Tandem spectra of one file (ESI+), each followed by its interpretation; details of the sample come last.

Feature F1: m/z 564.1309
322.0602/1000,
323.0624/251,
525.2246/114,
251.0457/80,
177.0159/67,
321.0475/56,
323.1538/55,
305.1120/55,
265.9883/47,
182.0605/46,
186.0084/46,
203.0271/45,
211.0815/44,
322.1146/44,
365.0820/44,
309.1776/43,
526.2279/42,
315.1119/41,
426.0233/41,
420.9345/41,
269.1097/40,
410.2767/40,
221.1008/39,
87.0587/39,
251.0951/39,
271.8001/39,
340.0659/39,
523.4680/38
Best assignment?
Tentative formulas, best first: C27H27NNaO9S+, score 0.10. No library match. tR 4.7 min.

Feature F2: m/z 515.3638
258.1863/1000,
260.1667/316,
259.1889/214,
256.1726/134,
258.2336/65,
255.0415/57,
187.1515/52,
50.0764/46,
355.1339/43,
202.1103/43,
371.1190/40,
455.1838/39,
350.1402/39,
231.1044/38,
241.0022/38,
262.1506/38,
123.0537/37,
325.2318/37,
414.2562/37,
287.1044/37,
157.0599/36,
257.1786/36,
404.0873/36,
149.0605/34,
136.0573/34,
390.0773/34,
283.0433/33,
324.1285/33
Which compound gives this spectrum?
Ion formula C34H47N2O2+; adduct and structure open. This scan alone may not settle the call. tR 5.8 min.

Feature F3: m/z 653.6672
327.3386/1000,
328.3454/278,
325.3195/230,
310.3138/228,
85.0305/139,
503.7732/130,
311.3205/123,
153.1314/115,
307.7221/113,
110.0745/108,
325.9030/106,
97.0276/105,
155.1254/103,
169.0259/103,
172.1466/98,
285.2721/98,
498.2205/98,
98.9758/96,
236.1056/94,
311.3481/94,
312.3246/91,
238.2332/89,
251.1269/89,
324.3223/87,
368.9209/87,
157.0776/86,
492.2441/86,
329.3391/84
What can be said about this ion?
Best ion formula, uncertain: C40H85N4O2+. This scan alone may not settle the call. tR 6.8 min.

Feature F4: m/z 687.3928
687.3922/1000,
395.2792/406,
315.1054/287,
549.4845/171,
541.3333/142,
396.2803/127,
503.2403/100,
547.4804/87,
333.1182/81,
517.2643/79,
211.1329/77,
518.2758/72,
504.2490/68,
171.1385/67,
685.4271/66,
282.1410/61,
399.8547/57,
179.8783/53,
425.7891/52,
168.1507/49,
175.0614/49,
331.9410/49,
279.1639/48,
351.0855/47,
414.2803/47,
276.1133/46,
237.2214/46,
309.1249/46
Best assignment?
Losses from the precursor: C6H10O4 to 541.3333. Best ion formula, uncertain: C33H60NaO13+. tR 7.2 min.

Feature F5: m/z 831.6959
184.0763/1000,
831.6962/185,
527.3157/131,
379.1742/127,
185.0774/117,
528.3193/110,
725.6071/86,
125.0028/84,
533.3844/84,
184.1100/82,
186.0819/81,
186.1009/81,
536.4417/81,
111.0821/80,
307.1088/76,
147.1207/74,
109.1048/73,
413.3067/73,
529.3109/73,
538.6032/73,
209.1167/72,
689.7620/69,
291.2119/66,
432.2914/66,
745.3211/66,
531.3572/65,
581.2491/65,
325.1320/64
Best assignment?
Best ion formula, uncertain: C47H96N2O7P+. tR 7.5 min.

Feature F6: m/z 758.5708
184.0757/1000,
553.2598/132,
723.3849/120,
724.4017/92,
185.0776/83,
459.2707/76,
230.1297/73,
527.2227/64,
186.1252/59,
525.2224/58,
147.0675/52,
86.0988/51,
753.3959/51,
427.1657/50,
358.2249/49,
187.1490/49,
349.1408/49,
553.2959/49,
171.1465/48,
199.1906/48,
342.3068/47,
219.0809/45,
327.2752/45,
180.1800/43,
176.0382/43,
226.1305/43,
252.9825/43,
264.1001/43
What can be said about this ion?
Probably PC 34:2, C42H80NO8P, as [M+H]+. tR 7.5 min.

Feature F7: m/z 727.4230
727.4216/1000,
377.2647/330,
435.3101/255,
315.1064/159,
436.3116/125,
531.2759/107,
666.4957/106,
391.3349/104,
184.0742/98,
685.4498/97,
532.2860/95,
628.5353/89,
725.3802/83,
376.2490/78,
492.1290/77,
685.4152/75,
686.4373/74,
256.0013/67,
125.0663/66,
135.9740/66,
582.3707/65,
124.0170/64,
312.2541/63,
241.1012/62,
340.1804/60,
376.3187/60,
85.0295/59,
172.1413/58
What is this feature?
Losses from the precursor: C2H2O to 685.4152. By mass alone: 85.0295 C4H5O2+. Formula: undetermined. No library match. tR 7.9 min.

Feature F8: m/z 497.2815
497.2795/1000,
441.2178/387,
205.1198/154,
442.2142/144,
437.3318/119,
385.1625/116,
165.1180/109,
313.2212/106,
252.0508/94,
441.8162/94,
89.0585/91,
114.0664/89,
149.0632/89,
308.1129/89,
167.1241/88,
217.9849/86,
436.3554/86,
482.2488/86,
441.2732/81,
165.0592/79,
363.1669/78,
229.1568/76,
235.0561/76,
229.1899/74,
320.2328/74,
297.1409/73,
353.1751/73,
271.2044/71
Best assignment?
Losses from the precursor: C4H8 to 441.2178. Best ion formula, uncertain: C28H43NaO4P+. This ion alone may not settle the call. tR 8.2 min.

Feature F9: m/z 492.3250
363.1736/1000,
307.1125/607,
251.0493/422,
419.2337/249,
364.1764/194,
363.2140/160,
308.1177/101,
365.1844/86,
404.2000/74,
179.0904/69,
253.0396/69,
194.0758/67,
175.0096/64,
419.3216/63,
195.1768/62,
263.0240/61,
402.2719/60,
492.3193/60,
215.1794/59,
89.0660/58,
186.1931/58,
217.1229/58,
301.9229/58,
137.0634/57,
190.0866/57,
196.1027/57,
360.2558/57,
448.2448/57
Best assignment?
Best ion formula, uncertain: C30H42N3O3+. This scan alone may not settle the call. tR 8.2 min.

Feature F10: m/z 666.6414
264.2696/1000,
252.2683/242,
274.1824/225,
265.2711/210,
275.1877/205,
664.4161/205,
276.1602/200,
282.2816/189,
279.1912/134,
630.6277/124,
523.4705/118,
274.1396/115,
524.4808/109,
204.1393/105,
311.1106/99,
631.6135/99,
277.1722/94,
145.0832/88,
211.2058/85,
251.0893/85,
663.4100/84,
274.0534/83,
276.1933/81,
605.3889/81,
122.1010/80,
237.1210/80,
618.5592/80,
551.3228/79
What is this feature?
Probably Cer 42:1;O3, C42H83NO4, as [M+H]+. tR 9.8 min.

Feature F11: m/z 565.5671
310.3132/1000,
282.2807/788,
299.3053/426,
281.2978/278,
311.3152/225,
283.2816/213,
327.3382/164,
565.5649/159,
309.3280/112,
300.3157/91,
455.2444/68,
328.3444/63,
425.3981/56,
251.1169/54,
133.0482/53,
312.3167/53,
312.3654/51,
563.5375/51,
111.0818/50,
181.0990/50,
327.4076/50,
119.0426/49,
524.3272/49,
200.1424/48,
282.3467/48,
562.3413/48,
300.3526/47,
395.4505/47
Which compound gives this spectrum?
Likely N-[2-(hexadecanoylamino)ethyl]octadecanamide, CCCCCCCCCCCCCCCCCC(=O)NCCNC(=O)CCCCCCCCCCCCCCC or a close isomer (C36H72N2O2, [M+H]+). Likely class: Fatty Acyls. This scan alone may not settle the call. tR 10.3 min.
Ranked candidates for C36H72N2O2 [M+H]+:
  N-[2-(hexadecanoylamino)ethyl]octadecanamide, CCCCCCCCCCCCCCCCCC(=O)NCCNC(=O)CCCCCCCCCCCCCCC 0.74
  something else 0.26

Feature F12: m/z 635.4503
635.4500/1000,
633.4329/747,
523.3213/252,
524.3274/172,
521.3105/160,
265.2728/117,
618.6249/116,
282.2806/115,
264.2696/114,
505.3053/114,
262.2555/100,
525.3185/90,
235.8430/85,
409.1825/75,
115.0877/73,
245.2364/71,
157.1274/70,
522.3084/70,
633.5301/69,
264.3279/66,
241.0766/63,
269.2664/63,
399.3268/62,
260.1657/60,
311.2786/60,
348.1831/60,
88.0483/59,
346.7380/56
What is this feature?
By mass alone: 115.0877 C5H11N2O+. Formula: undetermined. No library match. tR 10.4 min.

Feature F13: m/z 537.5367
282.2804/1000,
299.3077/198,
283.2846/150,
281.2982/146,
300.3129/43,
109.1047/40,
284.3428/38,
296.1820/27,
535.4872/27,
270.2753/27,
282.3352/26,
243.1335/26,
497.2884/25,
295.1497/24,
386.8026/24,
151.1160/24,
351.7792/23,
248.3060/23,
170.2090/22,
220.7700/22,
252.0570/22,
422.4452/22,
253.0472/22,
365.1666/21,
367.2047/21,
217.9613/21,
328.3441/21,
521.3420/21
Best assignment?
[M+H]+ of C34H68N2O2; a weak lead is N-[2-(hexadecanoylamino)ethyl]hexadecanamide, CCCCCCCCCCCCCCCC(=O)NCCNC(=O)CCCCCCCCCCCCCCC or something close to it. This scan alone may not settle the call. tR 10.4 min.
Ranked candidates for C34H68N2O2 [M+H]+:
  N-[2-(hexadecanoylamino)ethyl]hexadecanamide, CCCCCCCCCCCCCCCC(=O)NCCNC(=O)CCCCCCCCCCCCCCC 0.56
  2-hexyl-N-[2-(2-hexyldecanoylamino)ethyl]decanamide, CCCCCCCCC(CCCCCC)C(=O)NCCNC(=O)C(CCCCCC)CCCCCCCC 0.03
  something else 0.41

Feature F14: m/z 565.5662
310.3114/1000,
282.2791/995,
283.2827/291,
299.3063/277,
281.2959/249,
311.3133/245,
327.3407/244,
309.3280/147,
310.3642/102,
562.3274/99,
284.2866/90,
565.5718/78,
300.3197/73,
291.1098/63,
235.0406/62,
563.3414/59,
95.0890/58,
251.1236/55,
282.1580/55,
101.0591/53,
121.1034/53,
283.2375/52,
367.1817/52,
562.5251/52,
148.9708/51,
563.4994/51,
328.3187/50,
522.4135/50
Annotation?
Best ion formula, uncertain: C36H73N2O2+. tR 10.8 min.
Ranked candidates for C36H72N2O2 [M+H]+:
  N-[2-(hexadecanoylamino)ethyl]octadecanamide, CCCCCCCCCCCCCCCCCC(=O)NCCNC(=O)CCCCCCCCCCCCCCC 0.20
  N-[4-(hexadecanoylamino)butyl]hexadecanamide, CCCCCCCCCCCCCCCC(=O)NCCCCNC(=O)CCCCCCCCCCCCCCC 0.11
  something else 0.69

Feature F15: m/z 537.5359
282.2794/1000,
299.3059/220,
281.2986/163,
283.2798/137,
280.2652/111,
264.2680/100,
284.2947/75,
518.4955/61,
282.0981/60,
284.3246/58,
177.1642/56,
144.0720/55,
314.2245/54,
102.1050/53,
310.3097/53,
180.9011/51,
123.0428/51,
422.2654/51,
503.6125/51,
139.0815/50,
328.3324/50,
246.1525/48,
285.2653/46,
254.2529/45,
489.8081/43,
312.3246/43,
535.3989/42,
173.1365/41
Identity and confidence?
C34H69N2O2+; most likely C34H68N2O2 as [M+H]+. No structure assigned. tR 11.1 min.
Ranked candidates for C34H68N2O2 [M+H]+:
  N-[2-(hexadecanoylamino)ethyl]hexadecanamide, CCCCCCCCCCCCCCCC(=O)NCCNC(=O)CCCCCCCCCCCCCCC 0.38
  2-hexyl-N-[2-(2-hexyldecanoylamino)ethyl]decanamide, CCCCCCCCC(CCCCCC)C(=O)NCCNC(=O)C(CCCCCC)CCCCCCCC 0.04
  something else 0.58

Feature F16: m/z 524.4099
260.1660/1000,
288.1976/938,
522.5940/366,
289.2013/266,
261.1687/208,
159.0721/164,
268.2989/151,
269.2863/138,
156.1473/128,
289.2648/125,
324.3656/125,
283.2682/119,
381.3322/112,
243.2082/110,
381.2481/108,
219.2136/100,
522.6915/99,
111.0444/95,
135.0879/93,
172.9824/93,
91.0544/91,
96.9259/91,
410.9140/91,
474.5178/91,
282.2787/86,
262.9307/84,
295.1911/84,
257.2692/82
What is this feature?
Best ion formula, uncertain: C34H54NO3+. This scan alone may not settle the call. tR 11.5 min.

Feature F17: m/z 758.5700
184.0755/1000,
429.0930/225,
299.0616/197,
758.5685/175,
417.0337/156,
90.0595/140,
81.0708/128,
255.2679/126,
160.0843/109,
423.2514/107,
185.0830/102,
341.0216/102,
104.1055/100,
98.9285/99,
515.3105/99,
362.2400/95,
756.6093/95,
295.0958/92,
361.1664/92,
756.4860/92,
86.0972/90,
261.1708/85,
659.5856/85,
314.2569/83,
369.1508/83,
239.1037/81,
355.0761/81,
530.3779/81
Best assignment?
C42H81NO8P+; most likely C42H80NO8P as [M+H]+. No structure assigned. Likely class: Glycerophospholipids. tR 11.7 min.

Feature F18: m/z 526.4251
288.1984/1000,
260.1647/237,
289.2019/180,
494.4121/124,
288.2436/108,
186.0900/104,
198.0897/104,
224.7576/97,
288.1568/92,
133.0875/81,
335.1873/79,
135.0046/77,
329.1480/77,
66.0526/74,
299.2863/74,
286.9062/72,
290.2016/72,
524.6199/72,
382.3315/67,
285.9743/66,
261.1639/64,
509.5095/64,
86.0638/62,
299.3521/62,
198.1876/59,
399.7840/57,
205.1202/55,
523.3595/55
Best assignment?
Best ion formula, uncertain: C34H56NO3+. tR 12.8 min.

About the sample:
Organism listed for the study: Homo sapiens
Mass spectrometer: maXis
Preparation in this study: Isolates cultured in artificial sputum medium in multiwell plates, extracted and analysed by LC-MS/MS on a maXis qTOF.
Material: culture
Medium: artificial sputum medium
Dataset: CF Strains ASM Media
Tags: Cystic Fibrosis, isolates, pathogen
MassIVE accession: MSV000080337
